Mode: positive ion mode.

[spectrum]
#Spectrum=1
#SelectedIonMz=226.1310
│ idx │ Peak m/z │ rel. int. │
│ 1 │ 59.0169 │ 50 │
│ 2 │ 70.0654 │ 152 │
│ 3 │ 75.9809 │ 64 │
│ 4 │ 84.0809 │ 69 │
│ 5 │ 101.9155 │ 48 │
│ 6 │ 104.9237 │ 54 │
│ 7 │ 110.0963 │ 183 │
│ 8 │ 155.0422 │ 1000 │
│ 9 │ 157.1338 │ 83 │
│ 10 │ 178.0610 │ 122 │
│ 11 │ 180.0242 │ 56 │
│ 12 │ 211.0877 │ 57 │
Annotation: Composition C9H21KN3O+; not identified further. This ion alone may not settle the call. Elutes at 0.8 min.

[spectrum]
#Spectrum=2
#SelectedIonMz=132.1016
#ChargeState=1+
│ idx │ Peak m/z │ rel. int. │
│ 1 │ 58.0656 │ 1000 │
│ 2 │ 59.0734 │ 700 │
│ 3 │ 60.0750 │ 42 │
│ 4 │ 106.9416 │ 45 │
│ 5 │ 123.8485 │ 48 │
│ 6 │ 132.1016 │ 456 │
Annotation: [M+H]+ of C6H13NO2; probably Beta-alanine betaine, C[N+](C)(C)CCC(=O)[O-] or a near isomer. Class: Organonitrogen compounds. Elutes at 0.8 min.
Chance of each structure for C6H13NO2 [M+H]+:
Beta-alanine betaine, C[N+](C)(C)CCC(=O)[O-] 0.71
not listed 0.29
Annotated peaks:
58.0656: C3H8N+ dimethyliminium
132.1016: C6H14NO2+ precursor

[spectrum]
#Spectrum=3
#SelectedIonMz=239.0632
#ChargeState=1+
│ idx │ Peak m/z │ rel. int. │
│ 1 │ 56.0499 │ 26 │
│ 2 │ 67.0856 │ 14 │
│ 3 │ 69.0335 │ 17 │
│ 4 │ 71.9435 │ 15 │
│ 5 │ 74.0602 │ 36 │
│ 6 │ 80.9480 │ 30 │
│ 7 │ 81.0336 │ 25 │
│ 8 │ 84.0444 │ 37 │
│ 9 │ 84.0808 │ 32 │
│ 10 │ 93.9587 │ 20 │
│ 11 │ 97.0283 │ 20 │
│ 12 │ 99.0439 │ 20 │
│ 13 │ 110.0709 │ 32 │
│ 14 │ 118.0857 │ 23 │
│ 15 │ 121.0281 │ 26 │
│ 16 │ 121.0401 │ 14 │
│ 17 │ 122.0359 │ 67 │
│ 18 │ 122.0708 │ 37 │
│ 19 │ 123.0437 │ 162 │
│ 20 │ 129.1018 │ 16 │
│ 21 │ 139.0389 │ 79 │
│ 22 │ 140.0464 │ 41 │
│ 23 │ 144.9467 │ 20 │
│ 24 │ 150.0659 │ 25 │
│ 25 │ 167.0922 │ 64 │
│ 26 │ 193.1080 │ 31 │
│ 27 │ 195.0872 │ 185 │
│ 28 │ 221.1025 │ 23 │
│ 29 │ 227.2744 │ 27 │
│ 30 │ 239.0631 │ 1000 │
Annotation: C8H12N2NaO5+; most likely C8H12N2O5 as [M+Na]+. No structure assigned. Class: Carboxylic acids and derivatives. This ion alone may not settle the call. Elutes at 0.8 min.
Annotated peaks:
56.0499: C3H6N+
69.0335: C4H5O+
74.0602: C3H8NO+
81.0336: C5H5O+
84.0444: C4H6NO+
84.0808: C5H10N+
97.0283: C5H5O2+
99.0439: C5H7O2+
118.0857: C5H12NO2+
121.0281: C7H5O2+
121.0401: C6H5N2O+
122.0359: C7H6O2+•
123.0437: C7H7O2+
139.0389: C7H7O3+
140.0464: C7H8O3+•
239.0631: C8H12N2NaO5+ precursor

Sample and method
This injection: method: positive ionization, MS/MS, C18 HPLC-HRMS; run type: pooled QC
Project: Comparative metabolomics with Metaboseek reveals functions of peroxisomal alpha-oxidation in C. elegans
Repository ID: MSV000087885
